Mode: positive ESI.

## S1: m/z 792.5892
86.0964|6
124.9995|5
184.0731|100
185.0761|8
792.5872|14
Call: Probably PC O-38:6, C46H82NO7P, as [M+H]+. Estimated probability 0.88. Retention 1164 s.

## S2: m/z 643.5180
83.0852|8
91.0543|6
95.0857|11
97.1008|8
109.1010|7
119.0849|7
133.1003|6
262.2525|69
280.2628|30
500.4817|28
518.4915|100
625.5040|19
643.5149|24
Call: Ion C36H72N2O5P+, likely [M+H]+ of C36H71N2O5P; structure open. Estimated probability 0.73. Retention 1114 s.
Candidates for C36H71N2O5P [M+H]+, with the chance of each: 0.57 CCCCCCCCCC=CCCC=CC(O)C(COP(=O)(O)CCN)NC(=O)CCCCCCCCCCCCCCC; 0.43 something else

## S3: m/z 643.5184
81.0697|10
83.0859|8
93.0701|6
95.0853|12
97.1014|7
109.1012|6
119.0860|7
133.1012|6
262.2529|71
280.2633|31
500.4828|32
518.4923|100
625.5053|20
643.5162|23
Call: Ion C36H72N2O5P+, likely [M+H]+ of C36H71N2O5P; structure open. Estimated probability 0.73. Retention 1127 s.
Candidates for C36H71N2O5P [M+H]+, with the chance of each: 0.57 CCCCCCCCCC=CCCC=CC(O)C(COP(=O)(O)CCN)NC(=O)CCCCCCCCCCCCCCC; 0.43 something else

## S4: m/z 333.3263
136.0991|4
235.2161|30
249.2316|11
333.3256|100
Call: Composition C22H41N2+; not identified further. A better scan would help confirm this. Estimated probability 0.98. Retention 1194 s.

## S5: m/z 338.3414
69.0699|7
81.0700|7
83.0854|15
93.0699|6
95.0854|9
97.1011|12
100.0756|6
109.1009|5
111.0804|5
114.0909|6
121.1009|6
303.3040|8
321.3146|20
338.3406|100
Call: Ion C22H44NO+, likely [M+H]+ of C22H43NO; structure open. Likely class: Fatty Acyls. Estimated probability 0.94. Retention 1139 s.

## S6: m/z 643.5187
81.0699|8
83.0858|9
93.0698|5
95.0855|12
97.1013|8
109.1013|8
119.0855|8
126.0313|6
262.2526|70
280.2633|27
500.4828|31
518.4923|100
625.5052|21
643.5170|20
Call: Ion C36H72N2O5P+, likely [M+H]+ of C36H71N2O5P; structure open. Estimated probability 0.73. Retention 1129 s.
Candidates for C36H71N2O5P [M+H]+, with the chance of each: 0.57 CCCCCCCCCC=CCCC=CC(O)C(COP(=O)(O)CCN)NC(=O)CCCCCCCCCCCCCCC; 0.43 something else

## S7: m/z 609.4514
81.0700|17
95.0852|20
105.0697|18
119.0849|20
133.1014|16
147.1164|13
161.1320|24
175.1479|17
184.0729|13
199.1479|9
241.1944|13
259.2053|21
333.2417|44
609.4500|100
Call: Ion formula probably C39H61O5+. Retention 1037 s.

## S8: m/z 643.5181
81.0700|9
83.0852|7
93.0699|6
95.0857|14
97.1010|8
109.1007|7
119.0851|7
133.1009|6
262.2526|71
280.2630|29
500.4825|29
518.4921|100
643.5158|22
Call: Ion C36H72N2O5P+, likely [M+H]+ of C36H71N2O5P; structure open. Estimated probability 0.73. Retention 1112 s.
Candidates for C36H71N2O5P [M+H]+, with the chance of each: 0.57 CCCCCCCCCC=CCCC=CC(O)C(COP(=O)(O)CCN)NC(=O)CCCCCCCCCCCCCCC; 0.43 something else

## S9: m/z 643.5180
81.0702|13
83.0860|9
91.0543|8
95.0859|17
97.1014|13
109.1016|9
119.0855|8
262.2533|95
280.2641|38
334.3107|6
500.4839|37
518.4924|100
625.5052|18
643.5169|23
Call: Ion C36H72N2O5P+, likely [M+H]+ of C36H71N2O5P; structure open. Estimated probability 0.73. Retention 1158 s.
Candidates for C36H71N2O5P [M+H]+, with the chance of each: 0.57 CCCCCCCCCC=CCCC=CC(O)C(COP(=O)(O)CCN)NC(=O)CCCCCCCCCCCCCCC; 0.43 something else

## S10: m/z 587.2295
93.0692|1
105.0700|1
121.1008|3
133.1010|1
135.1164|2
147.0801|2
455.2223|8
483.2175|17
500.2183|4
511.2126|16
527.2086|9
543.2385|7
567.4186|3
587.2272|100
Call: Ion formula probably C35H31N4O5+. A better scan would help confirm this. Estimated probability 0.70. Retention 1024 s.
Candidates for C35H30N4O5 [M+H]+, with the chance of each: 0.27 C=CC1=C(C)c2cc3[nH]c(c(C=CC(=O)O)c3C)c3c4nc(cc5[nH]c(cc1n2)c(C)c5C=C)C(C)=C4C(=O)C3C(=O)OC; 0.73 something else

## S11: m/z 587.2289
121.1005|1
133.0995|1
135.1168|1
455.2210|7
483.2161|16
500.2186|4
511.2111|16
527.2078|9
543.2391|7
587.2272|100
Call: Ion formula probably C35H31N4O5+. A better scan would help confirm this. Estimated probability 0.73. Retention 1026 s.
Candidates for C35H30N4O5 [M+H]+, with the chance of each: 0.27 C=CC1=C(C)c2cc3[nH]c(c(C=CC(=O)O)c3C)c3c4nc(cc5[nH]c(cc1n2)c(C)c5C=C)C(C)=C4C(=O)C3C(=O)OC; 0.73 something else

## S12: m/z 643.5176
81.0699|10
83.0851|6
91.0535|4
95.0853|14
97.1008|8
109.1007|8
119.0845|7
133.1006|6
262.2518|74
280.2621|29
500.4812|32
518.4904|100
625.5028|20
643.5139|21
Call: Ion C36H72N2O5P+, likely [M+H]+ of C36H71N2O5P; structure open. Retention 1143 s.

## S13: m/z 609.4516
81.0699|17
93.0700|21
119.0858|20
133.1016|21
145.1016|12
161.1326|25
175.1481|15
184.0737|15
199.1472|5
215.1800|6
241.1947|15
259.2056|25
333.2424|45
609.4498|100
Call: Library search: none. Formula candidates: C39H61O5+ (93% of fragment height). If right, neutral C39H60O5, [M+H]+. Small ions: 161.1326 C12H17+, 133.1016 C10H13+, 93.0700 C7H9+. Retention 1032 s.

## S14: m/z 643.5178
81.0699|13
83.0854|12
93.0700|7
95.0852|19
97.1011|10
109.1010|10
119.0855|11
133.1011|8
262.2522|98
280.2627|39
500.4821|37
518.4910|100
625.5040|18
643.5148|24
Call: Ion C36H72N2O5P+, likely [M+H]+ of C36H71N2O5P; structure open. Estimated probability 0.73. Retention 1175 s.
Candidates for C36H71N2O5P [M+H]+, with the chance of each: 0.57 CCCCCCCCCC=CCCC=CC(O)C(COP(=O)(O)CCN)NC(=O)CCCCCCCCCCCCCCC; 0.43 something else

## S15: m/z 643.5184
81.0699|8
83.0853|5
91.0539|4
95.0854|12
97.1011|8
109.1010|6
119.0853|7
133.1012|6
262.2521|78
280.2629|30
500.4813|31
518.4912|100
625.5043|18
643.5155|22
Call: Ion C36H72N2O5P+, likely [M+H]+ of C36H71N2O5P; structure open. Estimated probability 0.73. Retention 1172 s.
Candidates for C36H71N2O5P [M+H]+, with the chance of each: 0.57 CCCCCCCCCC=CCCC=CC(O)C(COP(=O)(O)CCN)NC(=O)CCCCCCCCCCCCCCC; 0.43 something else

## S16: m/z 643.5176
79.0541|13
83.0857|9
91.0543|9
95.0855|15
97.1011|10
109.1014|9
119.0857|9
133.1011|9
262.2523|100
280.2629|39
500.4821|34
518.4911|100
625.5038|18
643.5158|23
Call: Ion C36H72N2O5P+, likely [M+H]+ of C36H71N2O5P; structure open. Estimated probability 0.73. Retention 1190 s.
Candidates for C36H71N2O5P [M+H]+, with the chance of each: 0.57 CCCCCCCCCC=CCCC=CC(O)C(COP(=O)(O)CCN)NC(=O)CCCCCCCCCCCCCCC; 0.43 something else

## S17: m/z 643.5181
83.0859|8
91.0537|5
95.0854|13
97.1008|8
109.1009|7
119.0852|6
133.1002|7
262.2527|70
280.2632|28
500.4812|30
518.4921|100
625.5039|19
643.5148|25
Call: Ion C36H72N2O5P+, likely [M+H]+ of C36H71N2O5P; structure open. Estimated probability 0.73. Retention 1202 s.
Candidates for C36H71N2O5P [M+H]+, with the chance of each: 0.57 CCCCCCCCCC=CCCC=CC(O)C(COP(=O)(O)CCN)NC(=O)CCCCCCCCCCCCCCC; 0.43 something else

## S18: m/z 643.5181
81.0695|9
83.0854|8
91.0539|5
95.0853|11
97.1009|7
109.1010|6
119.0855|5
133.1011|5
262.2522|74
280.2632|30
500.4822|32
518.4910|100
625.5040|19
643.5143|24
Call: Ion C36H72N2O5P+, likely [M+H]+ of C36H71N2O5P; structure open. Estimated probability 0.73. Retention 1142 s.
Candidates for C36H71N2O5P [M+H]+, with the chance of each: 0.57 CCCCCCCCCC=CCCC=CC(O)C(COP(=O)(O)CCN)NC(=O)CCCCCCCCCCCCCCC; 0.43 something else

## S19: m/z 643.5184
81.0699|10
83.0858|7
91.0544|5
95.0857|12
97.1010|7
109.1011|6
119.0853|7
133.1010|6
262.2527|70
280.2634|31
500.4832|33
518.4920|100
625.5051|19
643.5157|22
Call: Ion C36H72N2O5P+, likely [M+H]+ of C36H71N2O5P; structure open. Estimated probability 0.73. Retention 1173 s.
Candidates for C36H71N2O5P [M+H]+, with the chance of each: 0.57 CCCCCCCCCC=CCCC=CC(O)C(COP(=O)(O)CCN)NC(=O)CCCCCCCCCCCCCCC; 0.43 something else

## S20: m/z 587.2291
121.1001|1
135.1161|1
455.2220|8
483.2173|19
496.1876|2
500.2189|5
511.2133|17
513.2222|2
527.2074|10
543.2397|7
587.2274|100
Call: Ion formula probably C35H31N4O5+. A better scan would help confirm this. Estimated probability 0.73. Retention 1027 s.
Candidates for C35H30N4O5 [M+H]+, with the chance of each: 0.27 C=CC1=C(C)c2cc3[nH]c(c(C=CC(=O)O)c3C)c3c4nc(cc5[nH]c(cc1n2)c(C)c5C=C)C(C)=C4C(=O)C3C(=O)OC; 0.73 something else

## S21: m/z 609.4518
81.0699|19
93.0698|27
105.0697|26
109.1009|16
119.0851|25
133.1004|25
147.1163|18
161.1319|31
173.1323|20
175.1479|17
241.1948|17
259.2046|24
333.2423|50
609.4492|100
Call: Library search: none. Formula candidates: C39H61O5+ (91% of fragment height). If right, neutral C39H60O5, [M+H]+. Small ions: 161.1319 C12H17+, 105.0697 C8H9+, 93.0698 C7H9+. Retention 1039 s.

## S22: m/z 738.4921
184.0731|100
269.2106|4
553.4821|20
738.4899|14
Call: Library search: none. Formula candidates: C37H73NO11P+ (100% of fragment height). Retention 1033 s.

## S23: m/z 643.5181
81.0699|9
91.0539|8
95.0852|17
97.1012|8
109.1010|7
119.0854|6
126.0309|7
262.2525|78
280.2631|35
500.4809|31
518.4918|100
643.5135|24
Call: Ion C36H72N2O5P+, likely [M+H]+ of C36H71N2O5P; structure open. Estimated probability 0.73. Retention 1099 s.
Candidates for C36H71N2O5P [M+H]+, with the chance of each: 0.57 CCCCCCCCCC=CCCC=CC(O)C(COP(=O)(O)CCN)NC(=O)CCCCCCCCCCCCCCC; 0.43 something else

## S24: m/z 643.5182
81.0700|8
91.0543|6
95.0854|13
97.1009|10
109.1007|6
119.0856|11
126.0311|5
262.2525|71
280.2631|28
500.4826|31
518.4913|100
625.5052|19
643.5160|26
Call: Ion C36H72N2O5P+, likely [M+H]+ of C36H71N2O5P; structure open. Estimated probability 0.73. Retention 1204 s.
Candidates for C36H71N2O5P [M+H]+, with the chance of each: 0.57 CCCCCCCCCC=CCCC=CC(O)C(COP(=O)(O)CCN)NC(=O)CCCCCCCCCCCCCCC; 0.43 something else

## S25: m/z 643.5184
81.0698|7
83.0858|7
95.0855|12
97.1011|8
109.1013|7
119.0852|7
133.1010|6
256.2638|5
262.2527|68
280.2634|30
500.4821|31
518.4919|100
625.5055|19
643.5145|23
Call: Ion C36H72N2O5P+, likely [M+H]+ of C36H71N2O5P; structure open. Estimated probability 0.73. Retention 1157 s.
Candidates for C36H71N2O5P [M+H]+, with the chance of each: 0.57 CCCCCCCCCC=CCCC=CC(O)C(COP(=O)(O)CCN)NC(=O)CCCCCCCCCCCCCCC; 0.43 something else

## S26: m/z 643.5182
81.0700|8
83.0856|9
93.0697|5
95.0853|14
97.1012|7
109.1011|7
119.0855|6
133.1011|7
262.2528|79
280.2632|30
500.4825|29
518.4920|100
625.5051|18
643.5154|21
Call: Ion C36H72N2O5P+, likely [M+H]+ of C36H71N2O5P; structure open. Estimated probability 0.73. Retention 1113 s.
Candidates for C36H71N2O5P [M+H]+, with the chance of each: 0.57 CCCCCCCCCC=CCCC=CC(O)C(COP(=O)(O)CCN)NC(=O)CCCCCCCCCCCCCCC; 0.43 something else

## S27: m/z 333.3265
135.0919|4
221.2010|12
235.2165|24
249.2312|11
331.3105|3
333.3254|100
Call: Ion C22H41N2+, likely [M+H]+ of C22H40N2; structure open. A better scan would help confirm this. Estimated probability 0.73. Retention 1195 s.
Candidates for C22H40N2 [M+H]+, with the chance of each: 0.15 2,3-dimethyl-5,6-dioctylpyrazine, CCCCCCCCc1nc(C)c(C)nc1CCCCCCCC; 0.10 2,5-dimethyl-3,6-dioctylpyrazine, CCCCCCCCc1nc(C)c(CCCCCCCC)nc1C; 0.06 2,6-dimethyl-3,5-dioctylpyrazine, CCCCCCCCc1nc(CCCCCCCC)c(C)nc1C; 0.04 2,5-dimethyl-4,6-dioctylpyrimidine, CCCCCCCCc1nc(C)nc(CCCCCCCC)c1C; 0.65 something else

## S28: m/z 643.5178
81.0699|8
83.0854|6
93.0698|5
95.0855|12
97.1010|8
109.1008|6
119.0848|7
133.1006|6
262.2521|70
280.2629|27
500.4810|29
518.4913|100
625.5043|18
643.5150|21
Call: Ion C36H72N2O5P+, likely [M+H]+ of C36H71N2O5P; structure open. Estimated probability 0.73. Retention 1145 s.
Candidates for C36H71N2O5P [M+H]+, with the chance of each: 0.57 CCCCCCCCCC=CCCC=CC(O)C(COP(=O)(O)CCN)NC(=O)CCCCCCCCCCCCCCC; 0.43 something else

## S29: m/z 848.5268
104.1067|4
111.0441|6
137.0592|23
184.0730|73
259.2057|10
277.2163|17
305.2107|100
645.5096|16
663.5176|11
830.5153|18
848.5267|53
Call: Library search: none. No confident formula. Losses from the precursor: H2O to 830.5153. Small ions: 111.0441 C6H7O2+. Retention 1064 s.

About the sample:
Organism or sample type: Orbicella faveolata
Acquired on: impact II
Preparation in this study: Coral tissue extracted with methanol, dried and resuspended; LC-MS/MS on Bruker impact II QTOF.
Material: coral tissue extract
Setting: Sand
Time: Summer
Health: healthy (SCTLD absent)
Dataset: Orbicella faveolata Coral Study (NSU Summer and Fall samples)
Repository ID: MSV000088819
